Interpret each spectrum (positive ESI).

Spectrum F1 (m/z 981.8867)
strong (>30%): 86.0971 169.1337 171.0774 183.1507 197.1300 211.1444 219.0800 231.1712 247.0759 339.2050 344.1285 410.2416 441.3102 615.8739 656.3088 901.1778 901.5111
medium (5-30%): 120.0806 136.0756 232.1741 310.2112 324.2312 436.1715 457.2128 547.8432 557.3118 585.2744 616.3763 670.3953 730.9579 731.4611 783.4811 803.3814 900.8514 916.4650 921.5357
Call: Low-mass fragments fit 86.0971 C5H12N+. Often a marker: 86.0971 (leucine or isoleucine immonium); isomers are possible. Observed at 327 s.

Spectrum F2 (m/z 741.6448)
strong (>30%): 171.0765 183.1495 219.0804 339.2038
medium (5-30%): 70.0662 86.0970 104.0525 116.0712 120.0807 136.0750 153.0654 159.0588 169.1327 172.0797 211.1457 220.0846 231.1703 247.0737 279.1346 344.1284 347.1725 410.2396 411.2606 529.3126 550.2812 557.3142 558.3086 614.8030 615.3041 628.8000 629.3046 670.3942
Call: Low-mass fragments fit 116.0712 C5H10NO2+, 86.0970 C5H12N+, 70.0662 C4H8N+. Often a marker: 86.0970 (leucine or isoleucine immonium), 70.0662 (proline immonium); isomers are possible. Observed at 325 s.

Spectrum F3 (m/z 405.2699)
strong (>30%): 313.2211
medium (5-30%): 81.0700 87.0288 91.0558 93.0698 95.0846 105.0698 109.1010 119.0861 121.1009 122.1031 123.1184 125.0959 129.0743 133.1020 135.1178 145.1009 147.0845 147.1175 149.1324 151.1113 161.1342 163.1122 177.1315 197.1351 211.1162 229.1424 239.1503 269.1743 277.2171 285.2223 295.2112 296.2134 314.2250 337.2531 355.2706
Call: Low-mass fragments fit 147.1175 C11H15+, 135.1178 C10H15+, 133.1020 C10H13+, 123.1184 C9H15+, 119.0861 C9H11+, 81.0700 C6H9+. Observed at 337 s.

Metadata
Organism or sample type: Mus musculus
Instrument: impact
Method: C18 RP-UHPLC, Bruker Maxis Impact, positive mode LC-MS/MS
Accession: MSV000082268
